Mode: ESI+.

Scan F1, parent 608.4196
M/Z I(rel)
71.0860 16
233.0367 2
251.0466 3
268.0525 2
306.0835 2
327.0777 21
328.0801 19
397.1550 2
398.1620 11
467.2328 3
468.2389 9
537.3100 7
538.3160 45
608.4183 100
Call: Tentative composition C36H60NNaO3P+. Another ion of the same compound would help confirm this. tR 10.5 min.

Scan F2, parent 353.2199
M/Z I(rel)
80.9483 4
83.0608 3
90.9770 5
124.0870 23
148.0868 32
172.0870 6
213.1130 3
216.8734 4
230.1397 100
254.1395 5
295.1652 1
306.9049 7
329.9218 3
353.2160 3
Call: Tentative composition C18H25N8+. Another ion of the same compound would help confirm this. Estimated probability 0.62. tR 12.1 min.
Annotated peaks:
  124.0870: C6H10N3+
  148.0868: C8H10N3+
  172.0870: C10H10N3+
  230.1397: C12H16N5+
  254.1395: C14H16N5+ (loss of C4H9N3)

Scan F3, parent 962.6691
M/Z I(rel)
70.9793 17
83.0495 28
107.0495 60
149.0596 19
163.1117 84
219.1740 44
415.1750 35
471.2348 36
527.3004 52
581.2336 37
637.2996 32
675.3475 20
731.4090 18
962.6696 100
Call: Fragments with one fitting formula: 107.0495 C7H7O+, 83.0495 C5H7O+. tR 9.5 min.

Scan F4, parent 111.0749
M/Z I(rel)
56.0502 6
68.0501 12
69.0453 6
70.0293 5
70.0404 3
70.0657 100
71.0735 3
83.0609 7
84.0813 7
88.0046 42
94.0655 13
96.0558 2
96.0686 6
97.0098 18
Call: Not annotated. tR 12.0 min.

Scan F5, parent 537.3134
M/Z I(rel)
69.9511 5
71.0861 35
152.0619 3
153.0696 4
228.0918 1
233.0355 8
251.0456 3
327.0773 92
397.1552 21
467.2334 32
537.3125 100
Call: [M+H]+ of C33H45O4P; a weak lead is tris[4-(2-methylbutan-2-yl)phenyl] phosphate, CCC(C)(C)c1ccc(OP(=O)(Oc2ccc(C(C)(C)CC)cc2)Oc2ccc(C(C)(C)CC)cc2)cc1 or something close to it. Class: Organic phosphoric acids and derivatives. Estimated probability 0.51. tR 9.7 min.
Ranked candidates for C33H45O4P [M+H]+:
  tris[4-(2-methylbutan-2-yl)phenyl] phosphate, CCC(C)(C)c1ccc(OP(=O)(Oc2ccc(C(C)(C)CC)cc2)Oc2ccc(C(C)(C)CC)cc2)cc1: 39%
  tris[2-(2-methylbutan-2-yl)phenyl] phosphate, CCC(C)(C)c1ccccc1OP(=O)(Oc1ccccc1C(C)(C)CC)Oc1ccccc1C(C)(C)CC: 14%
  none of these: 47%
Annotated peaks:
  71.0861: C5H11+
  153.0696: C12H9+
  233.0355: C12H10O3P+
  327.0773: C18H16O4P+
  397.1552: C23H26O4P+
  467.2334: C28H36O4P+ (loss of C5H10)
  537.3125: precursor

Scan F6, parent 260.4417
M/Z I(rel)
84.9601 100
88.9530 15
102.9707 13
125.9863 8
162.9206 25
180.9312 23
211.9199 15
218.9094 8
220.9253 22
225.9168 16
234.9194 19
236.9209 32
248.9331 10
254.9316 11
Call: Likely inorganic or metal-containing ion. Estimated probability 0.80. tR 12.2 min.

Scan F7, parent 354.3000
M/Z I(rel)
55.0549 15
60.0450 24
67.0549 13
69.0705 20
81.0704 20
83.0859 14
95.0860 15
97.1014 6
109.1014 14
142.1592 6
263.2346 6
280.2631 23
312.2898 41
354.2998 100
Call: Ion C21H40NO3+, likely [M+H]+ of C21H39NO3; structure open. Class: Fatty Acyls. Estimated probability 0.75. tR 8.4 min.
Ranked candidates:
  methyl 10-acetamido-9-hydroxyoctadecanoate, CCCCCCCCC(NC(C)=O)C(O)CCCCCCCC(=O)OC as [M+H-H2O]+: 18%
  CCCCCCCCC1N=C(C)OC1CCCCCCCC(=O)OC as [M+H]+: 8%
  methyl 8-[(2S,3R)-1-acetyl-3-octylaziridin-2-yl]octanoate, CCCCCCCCC1C(CCCCCCCC(=O)OC)N1C(C)=O as [M+H]+: 7%
  CCCCCCCCC1OC(C)=NC1CCCCCCCC(=O)OC as [M+H]+: 6%
  none of these: 61%
Annotated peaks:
  55.0549: C4H7+
  60.0450: C2H6NO+
  67.0549: C5H7+
  69.0705: C5H9+
  81.0704: C6H9+
  83.0859: C6H11+
  95.0860: C7H11+
  97.1014: C7H13+
  109.1014: C8H13+
  142.1592: C9H20N+
  280.2631: C18H34NO+ (loss of C3H6O2)
  312.2898: C19H38NO2+ (loss of C2H2O)
  354.2998: precursor

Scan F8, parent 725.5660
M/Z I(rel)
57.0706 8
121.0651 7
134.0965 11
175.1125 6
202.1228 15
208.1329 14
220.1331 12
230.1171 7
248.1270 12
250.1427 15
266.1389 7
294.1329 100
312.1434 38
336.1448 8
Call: Fragments with one fitting formula: 134.0965 C9H12N+, 121.0651 C8H9O+, 57.0706 C4H9+. Tentative formulas, best first: C41H77N2O8+ (100% of fragment height). tR 10.1 min.

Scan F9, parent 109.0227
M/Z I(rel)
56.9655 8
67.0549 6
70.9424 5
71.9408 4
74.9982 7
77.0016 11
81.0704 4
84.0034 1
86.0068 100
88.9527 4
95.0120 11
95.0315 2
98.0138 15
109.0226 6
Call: Unknown. tR 12.4 min.

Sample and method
Acquired on: Q Exactive Plus
Method: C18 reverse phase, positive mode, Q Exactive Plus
Material: backyard soil
Extract: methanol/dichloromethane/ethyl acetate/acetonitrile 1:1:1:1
Setting: city: Binger
State: OK
Study: Universtiy of Oklahoma USA soils 2019
Tags: soil, citizen science
